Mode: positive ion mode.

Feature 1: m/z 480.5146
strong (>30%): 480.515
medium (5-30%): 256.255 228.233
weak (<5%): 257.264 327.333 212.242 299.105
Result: Best ion formula, uncertain: C32H66NO+. This scan alone may not settle the call. Observed at 9.2 min.

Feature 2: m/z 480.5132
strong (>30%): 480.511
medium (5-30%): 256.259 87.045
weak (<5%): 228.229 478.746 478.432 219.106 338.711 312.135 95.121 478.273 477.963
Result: Best ion formula, uncertain: C32H66NO+. This scan alone may not settle the call. Observed at 9.2 min.

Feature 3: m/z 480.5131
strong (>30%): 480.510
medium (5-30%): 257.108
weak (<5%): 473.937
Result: Composition C32H66NO+; not identified further. This scan alone may not settle the call. Observed at 9.3 min.

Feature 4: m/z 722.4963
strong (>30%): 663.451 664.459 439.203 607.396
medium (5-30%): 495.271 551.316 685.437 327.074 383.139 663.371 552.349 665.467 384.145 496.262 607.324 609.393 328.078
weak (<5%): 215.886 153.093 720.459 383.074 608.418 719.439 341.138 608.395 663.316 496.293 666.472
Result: Best ion formula, uncertain: C44H69NO5P+. (p = 0.58). Observed at 9.4 min.
Peak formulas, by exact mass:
327.074 C18H16O4P+
439.203 C26H32O4P+
496.262 C29H39NO4P+
496.293 C30H43NO3P+
608.418 C38H59NO3P+
663.451 C42H64O4P+ loss of C2H5NO
665.467 C42H66O4P+ loss of C2H3NO

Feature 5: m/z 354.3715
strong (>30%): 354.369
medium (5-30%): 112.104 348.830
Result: Best ion formula, uncertain: C23H48NO+. This scan alone may not settle the call. Observed at 9.5 min.

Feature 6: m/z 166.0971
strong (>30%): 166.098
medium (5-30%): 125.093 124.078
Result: Ion C8H12N3O+, likely [M+H]+ of C8H11N3O; structure open. Likely class: Organonitrogen compounds. This scan alone may not settle the call. (p = 0.85). Observed at 9.6 min.

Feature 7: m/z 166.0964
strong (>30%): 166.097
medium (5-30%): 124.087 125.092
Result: Best ion formula, uncertain: C8H12N3O+. (p = 0.56). Observed at 9.9 min.
Peak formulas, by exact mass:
124.087 C6H10N3+ loss of C2H2O
166.097 precursor

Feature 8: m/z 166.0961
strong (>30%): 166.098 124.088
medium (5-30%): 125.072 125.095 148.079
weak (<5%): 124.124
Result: Best ion formula, uncertain: C8H12N3O+. This scan alone may not settle the call. Observed at 9.9 min.

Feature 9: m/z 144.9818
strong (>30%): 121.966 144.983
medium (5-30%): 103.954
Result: Composition C5H2N2NaS+; not identified further. This scan alone may not settle the call. Much of the strong signal is not assigned to this ion. Observed at 9.9 min.

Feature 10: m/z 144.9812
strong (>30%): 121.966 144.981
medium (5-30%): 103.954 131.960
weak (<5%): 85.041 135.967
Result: Reads as inorganic or metal-containing ion. (p = 0.80). Observed at 9.9 min.

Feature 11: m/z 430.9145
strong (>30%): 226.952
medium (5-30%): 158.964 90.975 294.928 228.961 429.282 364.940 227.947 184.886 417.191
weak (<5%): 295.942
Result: Reads as inorganic or metal-containing ion. (p = 0.80). Observed at 9.9 min.

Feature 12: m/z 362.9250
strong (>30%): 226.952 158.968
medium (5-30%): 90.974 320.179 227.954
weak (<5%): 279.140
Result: Reads as inorganic or metal-containing ion. (p = 0.80). Observed at 9.9 min.

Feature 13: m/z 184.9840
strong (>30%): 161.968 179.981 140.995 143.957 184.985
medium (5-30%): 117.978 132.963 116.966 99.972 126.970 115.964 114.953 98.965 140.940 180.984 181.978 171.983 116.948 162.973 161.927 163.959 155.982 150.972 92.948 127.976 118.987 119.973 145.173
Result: Reads as inorganic or metal-containing ion. This scan alone may not settle the call. (p = 0.78). Observed at 9.9 min.

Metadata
Organism or sample type: Staphylococcus aureus
MS platform: maXis
Preparation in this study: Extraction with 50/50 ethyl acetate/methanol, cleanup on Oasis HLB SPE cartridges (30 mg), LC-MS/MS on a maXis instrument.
Sample: extract: ethyl acetate/methanol 50/50, SPE Oasis HLB; clinical group: atopic dermatitis; material: bacterial isolate extract
Project: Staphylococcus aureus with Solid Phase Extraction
